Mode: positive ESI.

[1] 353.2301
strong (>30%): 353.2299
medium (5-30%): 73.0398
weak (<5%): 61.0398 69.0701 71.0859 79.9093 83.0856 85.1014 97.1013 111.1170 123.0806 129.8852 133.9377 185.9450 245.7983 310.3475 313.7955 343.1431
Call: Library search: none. Formula: undetermined. Retention time: 29.6 min.

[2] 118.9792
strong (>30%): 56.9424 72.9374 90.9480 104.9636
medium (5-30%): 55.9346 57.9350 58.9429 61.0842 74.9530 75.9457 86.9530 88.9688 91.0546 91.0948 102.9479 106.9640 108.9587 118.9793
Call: Reads as inorganic or metal-containing ion. (p = 0.80). Retention time: 29.7 min.

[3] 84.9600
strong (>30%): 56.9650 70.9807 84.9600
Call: Probably not a sample metabolite as such: calcium adduct ion, CaCHO2+. (p = 0.93). Retention time: 29.8 min.

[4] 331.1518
strong (>30%): 105.0548 [C4H9O3+] 287.1622 [C16H24NaO3+ (CO2 lost)] 331.1520 [C17H24NaO5+ precursor]
medium (5-30%): 60.0810 69.9314 86.9418 95.0857 [C7H11+] 106.0581 113.0598 [C6H9O2+] 128.1496
Call: Tentative composition C17H24NaO5+. (p = 0.51). Retention time: 29.8 min.

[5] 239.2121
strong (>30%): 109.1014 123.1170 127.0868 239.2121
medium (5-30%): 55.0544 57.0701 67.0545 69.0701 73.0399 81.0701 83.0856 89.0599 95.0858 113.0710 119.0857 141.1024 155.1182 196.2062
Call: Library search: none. Tentative formulas, best first: C14H27N2O+, score 0.61. Top candidate: [M+H]+ of C14H26N2O. If C14H27N2O+: peaks explained: 196.2062 C13H26N+, 155.1182 C8H15N2O+, 141.1024 C7H13N2O+, 127.0868 C6H11N2O+, 123.1170 C9H15+, 119.0857 C9H11+, 113.0710 C5H9N2O+, 109.1014 C8H13+, 95.0858 C7H11+, 83.0856 C6H11+, 81.0701 C6H9+, 73.0399 C2H5N2O+, 69.0701 C5H9+, 67.0545 C5H7+, 57.0701 C4H9+, 55.0544 C4H7+. Mass differences fit HNCO to 196.2062. Retention time: 29.8 min.

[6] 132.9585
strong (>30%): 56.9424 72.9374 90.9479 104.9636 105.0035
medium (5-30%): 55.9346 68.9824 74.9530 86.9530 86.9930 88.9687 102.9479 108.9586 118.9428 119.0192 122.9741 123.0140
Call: Reads as inorganic or metal-containing ion. (p = 0.80). Retention time: 29.8 min.

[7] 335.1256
strong (>30%): 335.1259 [C19H20NaO4+ precursor]
medium (5-30%): 81.0702 [C6H9+] 91.0544 [C7H7+]
weak (<5%): 63.9827 83.1078 95.0858 [C7H11+] 160.9235 231.7531 287.2001
Call: Likely formula C19H20O4 ([M+Na]+, ion C19H20NaO4+). (p = 0.70). Retention time: 30.1 min.
Structure candidates for C19H20O4 [M+Na]+, most likely first: Benzyl butyl phthalate, CCCCOC(=O)c1ccccc1C(=O)OCc1ccccc1: 33% | none of these: 67%

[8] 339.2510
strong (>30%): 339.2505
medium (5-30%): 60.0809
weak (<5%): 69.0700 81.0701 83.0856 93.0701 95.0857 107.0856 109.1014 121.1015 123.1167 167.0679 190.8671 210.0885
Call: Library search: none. Formula: undetermined. Retention time: 30.2 min.

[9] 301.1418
strong (>30%): 255.2109 301.1415 [C16H22NaO4+ precursor]
medium (5-30%): 83.0218 93.0701 [C7H9+] 95.0857 [C7H11+] 105.0700 [C8H9+ (C8H13NaO4 lost)] 109.1013 [C8H13+ (C8H9NaO4 lost)] 119.0857 [C9H11+ (C7H11NaO4 lost)] 121.1013 [C9H13+ (C7H9NaO4 lost)] 131.0858 [C10H11+ (C6H11NaO4 lost)] 133.1014 [C10H13+ (C6H9NaO4 lost)] 143.0857 [C11H11+ (C5H11NaO4 lost)] 147.1169 [C11H15+ (C5H7NaO4 lost)] 173.1327 [C13H17+ (C3H5NaO4 lost)] 199.1482 [C15H19+ (CH3NaO4 lost)] 240.1872 283.2061 286.1613
Call: Likely formula C16H22O4 ([M+Na]+, ion C16H22NaO4+). (p = 0.83). Retention time: 30.0 min.

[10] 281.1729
strong (>30%): 281.1729 [C14H26NaO4+ precursor]
medium (5-30%): 57.0702 [C4H9+] 60.0811 69.0703 [C5H9+] 79.0546 [C6H7+] 81.0702 [C6H9+] 83.0858 [C6H11+ (C8H15NaO4 lost)] 85.0649 [C5H9O+ (C9H17NaO3 lost)] 91.0546 [C7H7+ (C7H19NaO4 lost)] 95.0857 [C7H11+ (C7H15NaO4 lost)] 109.1015 [C8H13+ (C6H13NaO4 lost)] 132.8820 132.9396 133.1015 [C10H13+ (C4H13NaO4 lost)] 139.9212 177.0442 207.0809 249.1831
Call: Tentative composition C14H26NaO4+. A better scan would help confirm this. (p = 0.84). Retention time: 29.8 min.
Structure candidates for C14H26O4 [M+Na]+, most likely first: Tetradecanedioic acid, O=C(O)CCCCCCCCCCCCC(=O)O: 24% | none of these: 76%

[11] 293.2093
strong (>30%): 293.2090 [C16H30NaO3+ precursor]
medium (5-30%): 67.0544 [C5H7+] 79.0545 [C6H7+] 81.0700 [C6H9+] 93.0703 [C7H9+] 105.0702 [C8H9+ (C8H21NaO3 lost)] 109.1014 [C8H13+ (C8H17NaO3 lost)] 149.0232 174.9901 189.0061 283.1064
weak (<5%): 57.0700 [C4H9+] 91.0545 [C7H7+] 95.0858 [C7H11+ (C9H19NaO3 lost)] 107.0857 [C8H11+ (C8H19NaO3 lost)] 131.0858 [C10H11+ (C6H19NaO3 lost)] 177.0059 247.2060
Call: Tentative composition C16H30NaO3+. A better scan would help confirm this. (p = 0.74). Retention time: 30.1 min.

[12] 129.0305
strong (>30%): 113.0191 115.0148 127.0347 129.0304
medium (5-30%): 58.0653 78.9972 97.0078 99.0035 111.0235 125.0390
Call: Probably not a sample metabolite as such: magnesium adduct ion, MgC6H5N2+. (p = 0.94). Retention time: 30.0 min.

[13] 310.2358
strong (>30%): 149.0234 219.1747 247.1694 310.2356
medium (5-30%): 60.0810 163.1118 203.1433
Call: Ion formula C16H33NNaO3+; adduct and structure open. Another ion of the same compound would help confirm this. Retention time: 30.1 min.

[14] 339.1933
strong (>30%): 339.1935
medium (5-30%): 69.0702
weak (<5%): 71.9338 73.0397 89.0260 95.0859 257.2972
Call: Tentative composition C20H28NaO3+. A better scan would help confirm this. Retention time: 29.8 min.

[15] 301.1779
strong (>30%): 301.1778 [C17H26NaO3+ precursor]
medium (5-30%): 81.0701 [C6H9+] 93.0702 [C7H9+] 95.0859 [C7H11+] 109.1013 [C8H13+ (C9H13NaO3 lost)] 121.1011 [C9H13+ (C8H13NaO3 lost)] 131.0861 [C10H11+ (C7H15NaO3 lost)] 135.1166 [C10H15+ (C7H11NaO3 lost)] 191.1791 [C14H23+ (C3H3NaO3 lost)] 241.1607
weak (<5%): 84.9599 229.1228
Call: Tentative composition C17H26NaO3+. (p = 0.61). Retention time: 29.9 min.
Structure candidates for C17H26O3 [M+Na]+, most likely first: 11-Phenoxyundecanoic acid, O=C(O)CCCCCCCCCCOc1ccccc1: 22% | 4-decoxybenzoic acid, CCCCCCCCCCOc1ccc(C(=O)O)cc1: 5% | none of these: 73%

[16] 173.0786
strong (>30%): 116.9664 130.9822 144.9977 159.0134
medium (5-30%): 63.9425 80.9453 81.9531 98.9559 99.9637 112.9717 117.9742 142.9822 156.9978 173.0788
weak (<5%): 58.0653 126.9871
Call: Tentative composition C6H14NaO4+. Much of the strong signal is not assigned to this ion. Retention time: 29.9 min.

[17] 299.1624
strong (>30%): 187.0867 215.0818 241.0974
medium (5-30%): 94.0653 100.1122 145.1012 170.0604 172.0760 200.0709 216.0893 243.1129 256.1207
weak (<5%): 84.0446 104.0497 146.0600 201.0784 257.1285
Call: Ion formula C17H24NaO3+; adduct and structure open. Another ion of the same compound would help confirm this. Retention time: 29.8 min.

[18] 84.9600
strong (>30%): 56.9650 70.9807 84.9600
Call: Probably not a sample metabolite as such: calcium adduct ion, CaCHO2+. (p = 0.93). Retention time: 29.9 min.

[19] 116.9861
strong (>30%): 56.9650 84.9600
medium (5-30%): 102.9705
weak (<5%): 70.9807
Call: Reads as inorganic or metal-containing ion. (p = 0.80). Retention time: 30.0 min.

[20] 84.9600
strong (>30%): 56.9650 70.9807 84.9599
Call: Probably not a sample metabolite as such: calcium adduct ion, CaCHO2+. A better scan would help confirm this. (p = 0.92). Retention time: 30.0 min.

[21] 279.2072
strong (>30%): 219.1748 [C15H23O+ (CH4N2O lost)]
medium (5-30%): 57.0701 [C4H9+] 163.1121 [C11H15O+ (C5H12N2O lost)]
weak (<5%): 73.0399 [C2H5N2O+]
Call: Likely formula C16H26N2O2 ([M+H]+, ion C16H27N2O2+). Likely class: Benzene and substituted derivatives. (p = 0.78). Retention time: 30.0 min.
Structure candidates for C16H26N2O2 [M+H]+, most likely first: CN(Cc1cc(C(C)(C)C)c(O)c(C(C)(C)C)c1)N=O (in silico): 14% | (3,5-ditert-butyl-4-hydroxyphenyl)methylurea, CC(C)(C)c1cc(CNC(N)=O)cc(C(C)(C)C)c1O: 11% | none of these: 75%

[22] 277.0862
strong (>30%): 165.0701 [C13H9+ (C5H4O3 lost)] 205.0650 [C15H9O+ (C3H4O2 lost)] 205.0763 249.0547 [C16H9O3+ (C2H4 lost)]
medium (5-30%): 177.0700 [C14H9+ (C4H4O3 lost)] 195.0804 [C14H11O+ (C4H2O2 lost)] 221.0601 [C15H9O2+ (C3H4O lost)]
weak (<5%): 93.0700
Call: Tentative composition C18H13O3+. (p = 0.86). Retention time: 30.0 min.
Structure candidates for C18H14O4 [M+H-H2O]+, most likely first: 5-ethoxycarbonylphenanthrene-4-carboxylic acid, CCOC(=O)c1cccc2ccc3cccc(C(=O)O)c3c12: 33% | none of these: 67%

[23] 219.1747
strong (>30%): 57.0701 [C4H9+ (C11H14O lost)] 219.1748 [C15H23O+ precursor]
medium (5-30%): 105.0701 [C8H9+ (C7H14O lost)] 119.0858 [C9H11+ (C6H12O lost)] 133.1015 [C10H13+ (C5H10O lost)] 163.1120 [C11H15O+ (C4H8 lost)] 203.1434 [C14H19O+ (CH4 lost)]
weak (<5%): 79.0544 [C6H7+ (C9H16O lost)] 81.0701 [C6H9+ (C9H14O lost)] 91.0545 [C7H7+ (C8H16O lost)] 95.0494 [C6H7O+ (C9H16 lost)] 105.0451 121.1014 [C9H13+ (C6H10O lost)] 123.0807 [C8H11O+ (C7H12 lost)] 131.0858 [C10H11+ (C5H12O lost)] 135.0807 [C9H11O+ (C6H12 lost)] 161.1328 [C12H17+ (C3H6O lost)] 163.0756
Call: [M+H-H2O]+ of C15H24O2; best candidate, uncertain: 3,5-Di-tert-butyl-4-hydroxybenzyl alcohol, CC(C)(C)c1cc(CO)cc(C(C)(C)C)c1O. Likely class: Benzene and substituted derivatives. (p = 0.53). Retention time: 30.0 min.
Structure candidates, most likely first: 3,5-Di-tert-butyl-4-hydroxybenzyl alcohol, CC(C)(C)c1cc(CO)cc(C(C)(C)C)c1O as [M+H-H2O]+: 53% | C=C1C=C(C(C)(C)C)C(=O)C(C(C)(C)C)=C1 as [M+H]+: 5% | none of these: 42%

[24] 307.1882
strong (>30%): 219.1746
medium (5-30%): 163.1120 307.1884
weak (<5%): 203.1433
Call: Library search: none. Tentative formulas, best first: C16H28NaO4+, score 0.13. Retention time: 30.0 min.

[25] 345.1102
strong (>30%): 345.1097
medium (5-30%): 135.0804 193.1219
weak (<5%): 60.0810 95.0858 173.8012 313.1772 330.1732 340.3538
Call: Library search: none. Formula: undetermined. Retention time: 30.0 min.

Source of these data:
Mass spectrometer: Orbitrap ID-X
Preparation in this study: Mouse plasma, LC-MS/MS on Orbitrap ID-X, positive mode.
Run type: pooled QC
Method: positive mode, Orbitrap ID-X
Title: Snake Metabolomics bothrops Daboia
MassIVE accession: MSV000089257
